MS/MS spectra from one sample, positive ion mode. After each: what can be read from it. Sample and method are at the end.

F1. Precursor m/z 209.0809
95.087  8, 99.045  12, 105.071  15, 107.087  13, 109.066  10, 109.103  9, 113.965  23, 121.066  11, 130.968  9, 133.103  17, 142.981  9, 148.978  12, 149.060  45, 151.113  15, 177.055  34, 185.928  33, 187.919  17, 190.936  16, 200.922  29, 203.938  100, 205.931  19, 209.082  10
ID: Ion formula C11H13O4+; adduct and structure open. Much of the strong signal is not assigned to this ion. Retention time: 0.5 min.

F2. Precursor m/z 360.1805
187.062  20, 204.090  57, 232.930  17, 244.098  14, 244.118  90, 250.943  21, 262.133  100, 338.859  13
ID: Best ion formula, uncertain: C20H26NO5+. This scan alone may not settle the call. Retention time: 0.6 min.

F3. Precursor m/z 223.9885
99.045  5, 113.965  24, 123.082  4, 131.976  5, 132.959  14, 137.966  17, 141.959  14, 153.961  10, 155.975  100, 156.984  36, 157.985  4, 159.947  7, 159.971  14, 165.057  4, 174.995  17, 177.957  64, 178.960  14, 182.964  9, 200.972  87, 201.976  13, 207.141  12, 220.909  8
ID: Likely inorganic or metal-containing ion. Retention time: 0.6 min.

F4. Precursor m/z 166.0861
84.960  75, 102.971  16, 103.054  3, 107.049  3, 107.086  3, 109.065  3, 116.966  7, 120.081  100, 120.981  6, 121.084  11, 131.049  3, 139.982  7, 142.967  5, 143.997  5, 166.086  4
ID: [M+H]+ of C9H11NO2, probably Phenylalanine, NC(Cc1ccccc1)C(=O)O. Much of the strong signal is not assigned to this ion. Retention time: 0.6 min.

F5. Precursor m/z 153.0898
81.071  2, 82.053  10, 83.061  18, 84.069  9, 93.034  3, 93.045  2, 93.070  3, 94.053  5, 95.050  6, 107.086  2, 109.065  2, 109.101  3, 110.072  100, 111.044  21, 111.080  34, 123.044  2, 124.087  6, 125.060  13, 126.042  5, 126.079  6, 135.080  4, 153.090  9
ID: Likely formula C9H12O2 ([M+H]+, ion C9H13O2+). Retention time: 0.1 min.

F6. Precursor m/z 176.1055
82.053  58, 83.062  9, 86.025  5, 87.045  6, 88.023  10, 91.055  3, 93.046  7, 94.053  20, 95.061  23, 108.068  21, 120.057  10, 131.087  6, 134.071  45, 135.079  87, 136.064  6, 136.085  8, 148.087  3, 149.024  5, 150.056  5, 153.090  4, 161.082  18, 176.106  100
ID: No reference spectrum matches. No confident formula. Small ions: 134.071 C7H8N3+, 86.025 C3H4NO2+. Retention time: 0.0 min.

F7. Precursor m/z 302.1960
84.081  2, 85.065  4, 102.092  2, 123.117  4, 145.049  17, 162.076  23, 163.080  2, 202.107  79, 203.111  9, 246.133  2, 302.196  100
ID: [M+H]+ of C15H27NO5, probably CC1(C)CC(O)CC(C)(C)N1CCOC(=O)CCC(=O)O. Retention time: 0.6 min.
Candidates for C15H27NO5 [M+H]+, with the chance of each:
0.73 CC1(C)CC(O)CC(C)(C)N1CCOC(=O)CCC(=O)O
0.27 other
Assigned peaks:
302.196 C15H28NO5+ precursor
202.107 C9H16NO4+
162.076 C6H12NO4+
145.049 C6H9O4+ (piece *CCOC(=O)CCC(=O)O)
85.065 C5H9O+

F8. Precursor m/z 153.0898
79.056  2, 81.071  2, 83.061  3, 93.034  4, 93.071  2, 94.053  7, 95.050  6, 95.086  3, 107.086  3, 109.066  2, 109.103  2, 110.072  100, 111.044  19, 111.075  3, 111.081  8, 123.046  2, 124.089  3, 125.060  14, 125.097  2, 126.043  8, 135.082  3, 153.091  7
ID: Likely formula C9H12O2 ([M+H]+, ion C9H13O2+). Retention time: 0.5 min.

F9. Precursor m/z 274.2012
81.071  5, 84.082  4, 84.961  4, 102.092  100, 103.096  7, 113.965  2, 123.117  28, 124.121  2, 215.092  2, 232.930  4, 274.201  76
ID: Best ion formula, uncertain: C14H28NO4+. This scan alone may not settle the call. Retention time: 0.6 min.
Assigned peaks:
274.201 C14H28NO4+ precursor
102.092 C5H12NO+

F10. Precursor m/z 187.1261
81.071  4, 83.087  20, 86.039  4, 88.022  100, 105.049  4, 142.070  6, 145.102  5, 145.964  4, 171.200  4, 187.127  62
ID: [M+H]+ of C9H18N2S, probably 3-cyclohexyl-1,1-dimethylthiourea, CN(C)C(=S)NC1CCCCC1. Retention time: 0.3 min.
Candidates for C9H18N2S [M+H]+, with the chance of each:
0.74 3-cyclohexyl-1,1-dimethylthiourea, CN(C)C(=S)NC1CCCCC1
0.26 other
Assigned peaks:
187.127 C9H19N2S+ precursor
142.070 C7H12NS+
105.049 C3H9N2S+
88.022 C3H6NS+

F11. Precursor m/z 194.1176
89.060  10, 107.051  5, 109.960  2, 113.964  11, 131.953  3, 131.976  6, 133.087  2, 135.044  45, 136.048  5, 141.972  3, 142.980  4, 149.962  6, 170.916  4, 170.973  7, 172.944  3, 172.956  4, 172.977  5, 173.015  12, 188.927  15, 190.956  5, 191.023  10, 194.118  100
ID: Ion formula C11H16NO2+; adduct and structure open. Retention time: 0.5 min.

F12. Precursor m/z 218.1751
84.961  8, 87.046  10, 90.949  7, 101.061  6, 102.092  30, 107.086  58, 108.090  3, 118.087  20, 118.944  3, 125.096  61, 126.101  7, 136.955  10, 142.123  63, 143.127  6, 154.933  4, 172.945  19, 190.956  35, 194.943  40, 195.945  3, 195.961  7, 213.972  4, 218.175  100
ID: Likely formula C11H23NO3 ([M+H]+, ion C11H24NO3+). Retention time: 0.6 min.
Assigned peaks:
218.175 C11H24NO3+ precursor
142.123 C8H16NO+
125.096 C8H13O+
118.087 C5H12NO2+
107.086 C8H11+
102.092 C5H12NO+
101.061 C5H9O2+

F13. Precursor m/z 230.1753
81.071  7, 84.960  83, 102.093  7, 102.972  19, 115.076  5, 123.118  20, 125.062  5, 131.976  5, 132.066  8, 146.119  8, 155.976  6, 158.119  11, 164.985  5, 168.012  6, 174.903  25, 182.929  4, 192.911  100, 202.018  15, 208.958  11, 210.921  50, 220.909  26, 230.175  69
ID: Ion formula C12H24NO3+; adduct and structure open. This scan alone may not settle the call. Much of the strong signal is not assigned to this ion. Retention time: 0.6 min.

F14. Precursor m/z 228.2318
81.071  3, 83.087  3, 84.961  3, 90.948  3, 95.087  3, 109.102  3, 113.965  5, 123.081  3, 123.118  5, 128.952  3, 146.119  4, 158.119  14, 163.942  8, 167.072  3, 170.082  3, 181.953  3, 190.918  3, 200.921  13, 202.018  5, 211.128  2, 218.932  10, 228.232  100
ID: Best ion formula, uncertain: C14H30NO+. This scan alone may not settle the call. Retention time: 0.6 min.

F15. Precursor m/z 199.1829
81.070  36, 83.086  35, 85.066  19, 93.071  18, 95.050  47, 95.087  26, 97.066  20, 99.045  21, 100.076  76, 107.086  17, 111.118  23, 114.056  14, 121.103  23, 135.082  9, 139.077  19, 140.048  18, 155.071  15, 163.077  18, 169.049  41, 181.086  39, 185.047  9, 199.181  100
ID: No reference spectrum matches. No confident formula. Small ions: 100.076 C5H10NO+, 83.086 C6H11+, 81.070 C6H9+. Retention time: 0.1 min.

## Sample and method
Listed for the study as a whole: Homo sapiens, environmental samples
MS platform: Orbitrap (Q-Exactive)
Study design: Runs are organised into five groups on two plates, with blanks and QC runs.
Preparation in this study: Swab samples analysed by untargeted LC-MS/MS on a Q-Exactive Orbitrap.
Material: swab
